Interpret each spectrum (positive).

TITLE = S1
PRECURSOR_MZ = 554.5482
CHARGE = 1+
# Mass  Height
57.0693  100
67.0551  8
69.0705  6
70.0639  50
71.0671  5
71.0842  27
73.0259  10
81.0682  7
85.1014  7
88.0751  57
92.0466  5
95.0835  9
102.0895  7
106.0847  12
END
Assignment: Ion formula probably C35H72NO3+. RT = 2.8 min.
Assigned peaks: 57.0693 C4H9+; 67.0551 C5H7+; 69.0705 C5H9+; 71.0842 C5H11+; 81.0682 C6H9+; 85.1014 C6H13+

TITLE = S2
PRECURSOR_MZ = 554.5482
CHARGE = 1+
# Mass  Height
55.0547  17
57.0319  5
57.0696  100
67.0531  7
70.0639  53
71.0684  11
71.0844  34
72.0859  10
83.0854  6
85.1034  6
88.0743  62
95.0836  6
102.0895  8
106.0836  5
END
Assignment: Ion formula probably C35H72NO3+. RT = 2.8 min.
Assigned peaks: 55.0547 C4H7+; 57.0319 C3H5O+; 57.0696 C4H9+; 67.0531 C5H7+; 71.0844 C5H11+; 83.0854 C6H11+; 95.0836 C7H11+

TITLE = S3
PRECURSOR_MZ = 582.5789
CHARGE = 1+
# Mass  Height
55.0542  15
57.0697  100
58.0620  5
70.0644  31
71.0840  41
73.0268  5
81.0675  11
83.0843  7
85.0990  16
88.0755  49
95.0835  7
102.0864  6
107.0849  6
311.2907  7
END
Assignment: Ranked ion formulas (unconfirmed): C37H76NO3+ 0.76. If right, neutral C37H75NO3, [M+H]+. Under C37H76NO3+: fragment formulas: 311.2907 C20H39O2+, 107.0849 C8H11+, 88.0755 C4H10NO+, 83.0843 C6H11+, 73.0268 C3H5O2+, 71.0840 C5H11+, 70.0644 C4H8N+, 57.0697 C4H9+, 55.0542 C4H7+. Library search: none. RT = 2.8 min

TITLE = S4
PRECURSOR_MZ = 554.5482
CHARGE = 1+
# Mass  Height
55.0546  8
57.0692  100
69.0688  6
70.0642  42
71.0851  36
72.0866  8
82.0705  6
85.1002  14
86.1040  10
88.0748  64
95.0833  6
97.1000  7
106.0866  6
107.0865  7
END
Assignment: Ion formula probably C35H72NO3+. RT = 2.8 min.
Assigned peaks: 55.0546 C4H7+; 57.0692 C4H9+; 69.0688 C5H9+; 71.0851 C5H11+; 85.1002 C6H13+; 97.1000 C7H13+; 107.0865 C8H11+

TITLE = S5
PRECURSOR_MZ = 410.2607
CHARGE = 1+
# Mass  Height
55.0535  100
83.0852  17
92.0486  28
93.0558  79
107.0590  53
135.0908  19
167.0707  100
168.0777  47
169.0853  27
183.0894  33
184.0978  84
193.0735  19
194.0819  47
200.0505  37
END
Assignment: Ion formula probably C25H36N3S+. RT = 2.8 min.
Assigned peaks: 55.0535 C4H7+; 83.0852 C6H11+; 92.0486 C6H6N+; 107.0590 C6H7N2+; 135.0908 C8H11N2+; 183.0894 C12H11N2+; 193.0735 C13H9N2+

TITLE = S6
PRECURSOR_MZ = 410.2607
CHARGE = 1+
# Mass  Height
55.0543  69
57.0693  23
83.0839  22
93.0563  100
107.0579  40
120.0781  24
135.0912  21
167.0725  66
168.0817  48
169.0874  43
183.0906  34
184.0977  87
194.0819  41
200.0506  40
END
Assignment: Ion formula probably C25H36N3S+. RT = 2.9 min.
Assigned peaks: 55.0543 C4H7+; 57.0693 C4H9+; 83.0839 C6H11+; 135.0912 C8H11N2+; 168.0817 C12H10N+; 183.0906 C12H11N2+

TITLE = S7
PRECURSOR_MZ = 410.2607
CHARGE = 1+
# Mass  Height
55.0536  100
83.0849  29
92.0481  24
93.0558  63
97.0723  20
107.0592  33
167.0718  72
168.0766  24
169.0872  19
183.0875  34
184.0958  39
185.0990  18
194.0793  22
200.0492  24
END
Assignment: Ion formula probably C25H36N3S+. RT = 2.9 min.
Assigned peaks: 55.0536 C4H7+; 83.0849 C6H11+; 92.0481 C6H6N+; 107.0592 C6H7N2+

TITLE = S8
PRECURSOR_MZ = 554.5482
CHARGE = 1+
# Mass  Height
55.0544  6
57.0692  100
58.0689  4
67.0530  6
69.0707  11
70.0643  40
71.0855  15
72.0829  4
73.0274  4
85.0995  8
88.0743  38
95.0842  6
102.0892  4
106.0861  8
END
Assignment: Ion formula probably C35H72NO3+. RT = 2.9 min.
Assigned peaks: 55.0544 C4H7+; 57.0692 C4H9+; 67.0530 C5H7+; 69.0707 C5H9+; 71.0855 C5H11+; 73.0274 C3H5O2+; 85.0995 C6H13+; 95.0842 C7H11+

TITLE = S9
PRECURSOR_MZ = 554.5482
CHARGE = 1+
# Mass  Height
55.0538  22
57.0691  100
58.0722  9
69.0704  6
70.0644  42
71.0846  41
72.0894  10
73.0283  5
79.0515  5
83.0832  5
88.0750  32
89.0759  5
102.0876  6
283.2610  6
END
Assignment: Ion formula probably C35H72NO3+. RT = 2.9 min.
Assigned peaks: 55.0538 C4H7+; 57.0691 C4H9+; 69.0704 C5H9+; 71.0846 C5H11+; 73.0283 C3H5O2+; 283.2610 C18H35O2+

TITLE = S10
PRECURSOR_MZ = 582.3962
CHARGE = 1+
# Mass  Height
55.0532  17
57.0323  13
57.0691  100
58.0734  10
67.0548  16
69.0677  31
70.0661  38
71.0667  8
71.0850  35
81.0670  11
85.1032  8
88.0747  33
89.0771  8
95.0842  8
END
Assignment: Fragments with one fitting formula: 88.0747 C4H10NO+, 71.0850 C5H11+, 70.0661 C4H8N+, 67.0548 C5H7+, 57.0691 C4H9+, 57.0323 C3H5O+, 55.0532 C4H7+. Ranked ion formulas (unconfirmed): C32H56NO8+ 0.30. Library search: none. RT = 2.9 min

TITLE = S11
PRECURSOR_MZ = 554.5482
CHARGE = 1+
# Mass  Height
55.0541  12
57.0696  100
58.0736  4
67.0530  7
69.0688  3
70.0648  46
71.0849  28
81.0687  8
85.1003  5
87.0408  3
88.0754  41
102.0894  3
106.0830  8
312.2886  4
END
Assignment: Ion formula probably C35H72NO3+. RT = 2.9 min.
Assigned peaks: 55.0541 C4H7+; 57.0696 C4H9+; 67.0530 C5H7+; 71.0849 C5H11+; 81.0687 C6H9+; 85.1003 C6H13+

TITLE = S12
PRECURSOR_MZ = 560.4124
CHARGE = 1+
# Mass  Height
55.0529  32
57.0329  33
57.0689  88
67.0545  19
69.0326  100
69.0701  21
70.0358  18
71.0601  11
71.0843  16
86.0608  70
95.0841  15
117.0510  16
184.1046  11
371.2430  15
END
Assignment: Ion formula probably C30H58NO8+. This spectrum alone may not be enough to confirm it. RT = 2.9 min.
Assigned peaks: 55.0529 C4H7+; 57.0329 C3H5O+; 57.0689 C4H9+; 67.0545 C5H7+; 69.0326 C4H5O+; 69.0701 C5H9+; 71.0843 C5H11+; 95.0841 C7H11+; 371.2430 C20H35O6+

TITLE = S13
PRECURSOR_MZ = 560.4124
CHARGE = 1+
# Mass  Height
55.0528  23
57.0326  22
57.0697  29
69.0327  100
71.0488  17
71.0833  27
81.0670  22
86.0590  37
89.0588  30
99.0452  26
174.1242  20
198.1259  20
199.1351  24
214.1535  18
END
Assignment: Fragments with one fitting formula: 99.0452 C5H7O2+, 89.0588 C4H9O2+, 86.0590 C4H8NO+, 57.0697 C4H9+, 57.0326 C3H5O+, 55.0528 C4H7+. No formula scored well. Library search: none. RT = 2.9 min

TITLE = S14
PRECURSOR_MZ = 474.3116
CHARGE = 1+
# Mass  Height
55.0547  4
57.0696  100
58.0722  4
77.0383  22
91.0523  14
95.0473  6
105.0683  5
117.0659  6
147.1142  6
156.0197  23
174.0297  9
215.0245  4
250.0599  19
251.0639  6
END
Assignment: Ion formula probably C28H45NO3P+. Class: Benzene and substituted derivatives. RT = 3.0 min.
Assigned peaks: 55.0547 C4H7+; 57.0696 C4H9+; 77.0383 C6H5+; 91.0523 C7H7+; 105.0683 C8H9+; 174.0297 C6H9NO3P+; 250.0599 C12H13NO3P+
Possible structures for C28H44NO3P [M+H]+ (probability): 0.15 CC(C)(C)c1ccc(OP(N)(=O)Oc2ccc(C(C)(C)C)cc2C(C)(C)C)c(C(C)(C)C)c1 (in silico); 0.85 other

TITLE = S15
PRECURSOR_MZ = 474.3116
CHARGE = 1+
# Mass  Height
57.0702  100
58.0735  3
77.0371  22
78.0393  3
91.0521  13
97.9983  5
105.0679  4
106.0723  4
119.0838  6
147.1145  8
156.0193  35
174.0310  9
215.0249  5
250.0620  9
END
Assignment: Ion formula probably C28H45NO3P+. Class: Benzene and substituted derivatives. RT = 3.0 min.
Assigned peaks: 57.0702 C4H9+; 77.0371 C6H5+; 105.0679 C8H9+; 119.0838 C9H11+; 174.0310 C6H9NO3P+
Possible structures for C28H44NO3P [M+H]+ (probability): 0.15 CC(C)(C)c1ccc(OP(N)(=O)Oc2ccc(C(C)(C)C)cc2C(C)(C)C)c(C(C)(C)C)c1 (in silico); 0.85 other

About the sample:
Species: Antarctic bacteria
MS platform: Agilent QTOF
Medium: YES
Title: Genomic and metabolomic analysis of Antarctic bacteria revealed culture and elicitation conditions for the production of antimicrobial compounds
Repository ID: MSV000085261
